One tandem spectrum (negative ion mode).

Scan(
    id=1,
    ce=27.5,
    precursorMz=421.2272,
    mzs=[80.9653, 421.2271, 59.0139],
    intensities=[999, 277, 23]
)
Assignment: Tentatively Docusate, CCCCC(CC)COC(=O)CC(C(=O)OCC(CC)CCCC)S(=O)(=O)O or a related isomer (C20H38O7S, [M-H]-). Estimated probability 0.52.
Annotated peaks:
421.2271 = precursor
80.9653 = HO3S-
Possible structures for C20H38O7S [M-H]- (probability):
Docusate, CCCCC(CC)COC(=O)CC(C(=O)OCC(CC)CCCC)S(=O)(=O)O 0.48
1,4-dioctoxy-1,4-dioxobutane-2-sulfonic acid, CCCCCCCCOC(=O)CC(C(=O)OCCCCCCCC)S(=O)(=O)O 0.11
1,4-di(octan-3-yloxy)-1,4-dioxobutane-2-sulfonic acid, CCCCCC(CC)OC(=O)CC(C(=O)OC(CC)CCCCC)S(=O)(=O)O 0.03
1,4-di(octan-2-yloxy)-1,4-dioxobutane-2-sulfonic acid, CCCCCCC(C)OC(=O)CC(C(=O)OC(C)CCCCCC)S(=O)(=O)O 0.03
not listed 0.35

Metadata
Species named by the depositors: Glycine max
Acquired on: Q Exactive
Title: Reference metabolome of Glycine max, several tissues, redundant spectra removed
